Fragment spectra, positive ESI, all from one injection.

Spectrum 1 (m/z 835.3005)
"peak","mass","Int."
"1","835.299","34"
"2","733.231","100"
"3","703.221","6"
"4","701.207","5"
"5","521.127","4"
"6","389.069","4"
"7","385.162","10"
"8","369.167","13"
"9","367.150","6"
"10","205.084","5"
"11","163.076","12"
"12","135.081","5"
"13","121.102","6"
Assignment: Tentative composition C38H52NaO19+. Another ion of the same compound would help confirm this. Estimated probability 0.71. It comes off at 6.6 min.
Peak formulas, by exact mass: 205.084 C10H14NaO3+; 369.167 C20H26NaO5+; 385.162 C20H26NaO6+; 389.069 C13H18NaO12+; 701.207 C32H38NaO16+ loss of C6H14O3; 703.221 C32H40NaO16+ loss of C6H12O3; 835.299 C38H52NaO19+ (precursor)

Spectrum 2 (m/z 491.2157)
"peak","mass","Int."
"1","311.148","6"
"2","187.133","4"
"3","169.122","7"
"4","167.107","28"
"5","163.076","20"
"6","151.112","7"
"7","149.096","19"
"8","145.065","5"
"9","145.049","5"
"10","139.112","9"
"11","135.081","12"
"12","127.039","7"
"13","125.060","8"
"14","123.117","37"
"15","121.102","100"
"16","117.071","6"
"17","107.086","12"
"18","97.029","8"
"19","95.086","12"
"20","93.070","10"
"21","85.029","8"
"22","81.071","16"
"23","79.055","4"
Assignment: C22H35O12+; most likely C22H34O12 as [M+H]+. No structure assigned. Estimated probability 0.82. It comes off at 6.6 min.
Peak formulas, by exact mass: 79.055 C6H7+; 81.071 C6H9+; 85.029 C4H5O2+; 93.070 C7H9+; 95.086 C7H11+; 97.029 C5H5O2+; 107.086 C8H11+; 117.071 C9H9+; 123.117 C9H15+; 125.060 C7H9O2+; 127.039 C6H7O3+; 139.112 C9H15O+; 145.049 C6H9O4+; 145.065 C10H9O+; 151.112 C10H15O+; 169.122 C10H17O2+; 187.133 C10H19O3+; 311.148 C16H23O6+ loss of C6H12O6

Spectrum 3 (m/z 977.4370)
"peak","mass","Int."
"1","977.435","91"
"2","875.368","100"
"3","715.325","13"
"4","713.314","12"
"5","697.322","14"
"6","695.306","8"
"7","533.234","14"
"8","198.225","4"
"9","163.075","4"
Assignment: Tentative composition C47H70NaO20+. Estimated probability 0.64. It comes off at 6.6 min.
Peak formulas, by exact mass: 695.306 C36H48NaO12+; 977.435 C47H70NaO20+ (precursor)

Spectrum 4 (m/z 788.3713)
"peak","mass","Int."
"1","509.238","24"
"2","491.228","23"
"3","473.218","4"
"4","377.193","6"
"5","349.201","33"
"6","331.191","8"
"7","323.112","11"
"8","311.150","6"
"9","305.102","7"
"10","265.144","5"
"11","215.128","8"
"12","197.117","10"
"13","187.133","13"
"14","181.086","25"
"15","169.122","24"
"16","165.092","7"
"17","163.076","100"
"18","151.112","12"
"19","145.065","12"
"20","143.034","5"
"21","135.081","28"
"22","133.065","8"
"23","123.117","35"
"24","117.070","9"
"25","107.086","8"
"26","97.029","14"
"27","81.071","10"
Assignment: C37H58NO17+; most likely C37H54O17 as [M+NH4]+. No structure assigned. Another ion of the same compound would help confirm this. Estimated probability 0.87. It comes off at 6.6 min.
Peak formulas, by exact mass: 81.071 C6H9+; 97.029 C5H5O2+; 107.086 C8H11+; 117.070 C9H9+; 123.117 C9H15+; 133.065 C9H9O+; 143.034 C6H7O4+; 145.065 C10H9O+; 151.112 C10H15O+; 169.122 C10H17O2+; 181.086 C10H13O3+; 187.133 C10H19O3+; 197.117 C11H17O3+; 215.128 C11H19O4+; 265.144 C15H21O4+; 305.102 C16H17O6+; 311.150 C16H23O6+; 323.112 C16H19O7+; 331.191 C20H27O4+; 349.201 C20H29O5+; 473.218 C26H33O8+; 491.228 C26H35O9+; 509.238 C26H37O10+

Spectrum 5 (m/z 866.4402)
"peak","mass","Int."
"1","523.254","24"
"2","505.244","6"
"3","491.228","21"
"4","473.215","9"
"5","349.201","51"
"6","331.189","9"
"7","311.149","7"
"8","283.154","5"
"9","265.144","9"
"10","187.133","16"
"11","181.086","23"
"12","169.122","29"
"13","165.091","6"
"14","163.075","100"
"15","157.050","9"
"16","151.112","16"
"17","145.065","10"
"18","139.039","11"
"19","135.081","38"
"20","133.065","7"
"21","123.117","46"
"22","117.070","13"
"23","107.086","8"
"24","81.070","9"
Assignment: Fragments with one fitting formula: 151.112 C10H15O+, 139.039 C7H7O3+, 123.117 C9H15+, 117.070 C9H9+, 107.086 C8H11+, 81.070 C6H9+. It comes off at 6.6 min.

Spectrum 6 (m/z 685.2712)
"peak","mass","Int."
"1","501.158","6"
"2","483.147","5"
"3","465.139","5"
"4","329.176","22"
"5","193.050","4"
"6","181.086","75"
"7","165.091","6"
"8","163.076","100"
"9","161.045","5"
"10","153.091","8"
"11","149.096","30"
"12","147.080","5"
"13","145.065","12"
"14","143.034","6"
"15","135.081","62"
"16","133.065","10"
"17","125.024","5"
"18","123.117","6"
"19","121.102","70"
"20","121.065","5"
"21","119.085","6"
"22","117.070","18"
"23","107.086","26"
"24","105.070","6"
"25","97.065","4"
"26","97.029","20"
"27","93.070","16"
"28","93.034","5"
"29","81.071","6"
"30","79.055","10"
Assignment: C32H45O16+; most likely C32H44O16 as [M+H]+. No structure assigned. Estimated probability 0.70. It comes off at 6.7 min.
Peak formulas, by exact mass: 79.055 C6H7+; 81.071 C6H9+; 93.034 C6H5O+; 93.070 C7H9+; 97.029 C5H5O2+; 97.065 C6H9O+; 105.070 C8H9+; 107.086 C8H11+; 117.070 C9H9+; 119.085 C9H11+; 121.065 C8H9O+; 123.117 C9H15+; 125.024 C6H5O3+; 133.065 C9H9O+; 143.034 C6H7O4+; 145.065 C10H9O+; 153.091 C9H13O2+; 161.045 C6H9O5+; 181.086 C10H13O3+; 193.050 C10H9O4+; 329.176 C20H25O4+; 465.139 C22H25O11+; 501.158 C22H29O13+ loss of C10H16O3

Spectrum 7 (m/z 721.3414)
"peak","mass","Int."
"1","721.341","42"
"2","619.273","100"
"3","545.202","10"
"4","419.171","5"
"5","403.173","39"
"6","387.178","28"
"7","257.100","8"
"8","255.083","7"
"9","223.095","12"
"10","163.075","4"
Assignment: C35H54NaO14+; most likely C35H54O14 as [M+Na]+. No structure assigned. Estimated probability 0.85. It comes off at 6.7 min.
Peak formulas, by exact mass: 223.095 C10H16NaO4+; 255.083 C10H16NaO6+; 257.100 C10H18NaO6+; 387.178 C20H28NaO6+; 403.173 C20H28NaO7+; 419.171 C22H27O8+; 545.202 C26H34NaO11+ loss of C9H20O3; 721.341 C35H54NaO14+ (precursor)

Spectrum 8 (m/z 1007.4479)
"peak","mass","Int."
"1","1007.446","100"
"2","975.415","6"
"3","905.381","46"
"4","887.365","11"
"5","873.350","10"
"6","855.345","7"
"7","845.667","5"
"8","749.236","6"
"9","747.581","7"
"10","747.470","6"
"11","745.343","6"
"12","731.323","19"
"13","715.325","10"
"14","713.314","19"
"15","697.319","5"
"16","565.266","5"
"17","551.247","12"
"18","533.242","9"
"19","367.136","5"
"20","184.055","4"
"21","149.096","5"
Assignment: C48H72NaO21+; most likely C48H72O21 as [M+Na]+. No structure assigned. Estimated probability 0.72. It comes off at 6.7 min.
Peak formulas, by exact mass: 367.136 C16H24NaO8+; 565.266 C29H41O11+; 713.314 C36H50NaO13+; 715.325 C27H55O21+; 731.323 C36H52NaO14+; 873.350 C42H58NaO18+ loss of C6H14O3; 887.365 C43H60NaO18+ loss of C5H12O3; 1007.446 C48H72NaO21+ (precursor)

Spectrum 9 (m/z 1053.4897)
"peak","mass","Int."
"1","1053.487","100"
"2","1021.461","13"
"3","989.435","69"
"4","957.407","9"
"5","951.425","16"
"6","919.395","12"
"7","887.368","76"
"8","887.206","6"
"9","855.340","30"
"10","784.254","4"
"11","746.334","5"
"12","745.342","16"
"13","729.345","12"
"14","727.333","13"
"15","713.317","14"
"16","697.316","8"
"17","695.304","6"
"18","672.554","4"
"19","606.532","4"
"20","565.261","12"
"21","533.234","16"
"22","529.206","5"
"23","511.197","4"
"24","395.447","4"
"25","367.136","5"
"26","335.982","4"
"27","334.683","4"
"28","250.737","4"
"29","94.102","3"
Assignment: Tentative composition C50H78NaO22+. Another ion of the same compound would help confirm this. Estimated probability 0.77. It comes off at 6.8 min.
Peak formulas, by exact mass: 367.136 C16H24NaO8+; 511.197 C28H31O9+; 695.304 C36H48NaO12+; 697.316 C27H53O20+; 727.333 C37H52NaO13+; 919.395 C44H64NaO19+ loss of C6H14O3; 1021.461 C49H74NaO21+ loss of CH4O; 1053.487 C50H78NaO22+ (precursor)

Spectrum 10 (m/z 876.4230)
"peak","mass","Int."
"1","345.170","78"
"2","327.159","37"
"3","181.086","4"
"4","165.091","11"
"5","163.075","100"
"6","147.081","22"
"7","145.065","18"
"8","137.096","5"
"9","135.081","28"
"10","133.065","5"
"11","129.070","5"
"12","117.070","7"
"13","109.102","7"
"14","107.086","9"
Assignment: Tentative composition C41H66NO19+. Estimated probability 0.56. It comes off at 6.8 min.
Peak formulas, by exact mass: 107.086 C8H11+; 109.102 C8H13+; 117.070 C9H9+; 129.070 C10H9+; 133.065 C9H9O+; 137.096 C9H13O+; 145.065 C10H9O+; 181.086 C10H13O3+; 327.159 C20H23O4+; 345.170 C20H25O5+

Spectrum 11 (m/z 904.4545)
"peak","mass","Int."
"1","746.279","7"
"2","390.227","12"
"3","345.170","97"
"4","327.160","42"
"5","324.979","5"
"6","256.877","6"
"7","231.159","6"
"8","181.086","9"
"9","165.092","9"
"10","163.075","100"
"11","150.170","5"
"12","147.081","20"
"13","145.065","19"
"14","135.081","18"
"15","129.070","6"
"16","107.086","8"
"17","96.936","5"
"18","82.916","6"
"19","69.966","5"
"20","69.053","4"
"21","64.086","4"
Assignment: Fragments with one fitting formula: 129.070 C10H9+, 107.086 C8H11+. It comes off at 6.8 min.

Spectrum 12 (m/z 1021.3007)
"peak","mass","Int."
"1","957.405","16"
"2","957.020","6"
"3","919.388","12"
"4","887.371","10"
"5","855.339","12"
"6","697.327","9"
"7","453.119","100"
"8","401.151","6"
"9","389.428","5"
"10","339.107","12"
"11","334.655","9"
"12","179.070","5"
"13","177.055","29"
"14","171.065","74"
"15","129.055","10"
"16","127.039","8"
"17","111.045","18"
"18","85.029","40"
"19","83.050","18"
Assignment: Fragments with one fitting formula: 129.055 C6H9O3+, 111.045 C6H7O2+, 85.029 C4H5O2+, 83.050 C5H7O+. It comes off at 6.8 min.

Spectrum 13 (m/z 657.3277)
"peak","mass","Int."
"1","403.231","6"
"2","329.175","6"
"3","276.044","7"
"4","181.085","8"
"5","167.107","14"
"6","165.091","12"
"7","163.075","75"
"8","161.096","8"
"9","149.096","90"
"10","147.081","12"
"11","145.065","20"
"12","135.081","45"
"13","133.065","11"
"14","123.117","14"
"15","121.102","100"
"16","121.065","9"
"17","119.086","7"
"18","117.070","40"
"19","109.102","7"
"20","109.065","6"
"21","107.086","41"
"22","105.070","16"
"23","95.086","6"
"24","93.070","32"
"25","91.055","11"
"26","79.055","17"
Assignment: Tentative composition C36H49O11+. Estimated probability 0.64. It comes off at 6.9 min.
Peak formulas, by exact mass: 79.055 C6H7+; 91.055 C7H7+; 93.070 C7H9+; 95.086 C7H11+; 105.070 C8H9+; 107.086 C8H11+; 109.065 C7H9O+; 109.102 C8H13+; 117.070 C9H9+; 119.086 C9H11+; 121.065 C8H9O+; 123.117 C9H15+; 133.065 C9H9O+; 145.065 C10H9O+; 161.096 C11H13O+; 181.085 C10H13O3+; 329.175 C20H25O4+

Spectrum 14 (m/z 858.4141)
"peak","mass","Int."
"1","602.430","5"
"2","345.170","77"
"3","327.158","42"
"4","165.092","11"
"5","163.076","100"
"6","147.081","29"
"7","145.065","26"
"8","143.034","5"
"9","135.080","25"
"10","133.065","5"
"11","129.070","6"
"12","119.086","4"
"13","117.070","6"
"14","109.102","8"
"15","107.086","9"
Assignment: Fragments with one fitting formula: 129.070 C10H9+, 117.070 C9H9+, 109.102 C8H13+, 107.086 C8H11+. It comes off at 7.1 min.

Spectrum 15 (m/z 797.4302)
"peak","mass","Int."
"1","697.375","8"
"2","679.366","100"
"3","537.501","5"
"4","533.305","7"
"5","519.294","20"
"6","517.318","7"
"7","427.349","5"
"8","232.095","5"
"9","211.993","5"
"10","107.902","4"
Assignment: Tentative composition C48H61O10+. Another ion of the same compound would help confirm this. Estimated probability 0.56. It comes off at 7.3 min.
Peak formulas, by exact mass: 517.318 C30H45O7+; 519.294 C29H43O8+; 533.305 C37H41O3+; 679.366 C43H51O7+ loss of C5H10O3; 697.375 C43H53O8+ loss of C5H8O2

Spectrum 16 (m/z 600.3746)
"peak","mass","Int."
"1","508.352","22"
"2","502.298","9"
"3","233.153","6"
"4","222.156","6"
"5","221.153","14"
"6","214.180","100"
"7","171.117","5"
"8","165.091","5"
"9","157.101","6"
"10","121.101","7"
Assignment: Fragments with one fitting formula: 157.101 C12H13+. It comes off at 7.3 min.

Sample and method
Species: Penstemon hirsutus
MS platform: Orbitrap Fusion
This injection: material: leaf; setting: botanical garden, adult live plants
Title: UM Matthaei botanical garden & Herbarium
Keywords: Plant peptides
MassIVE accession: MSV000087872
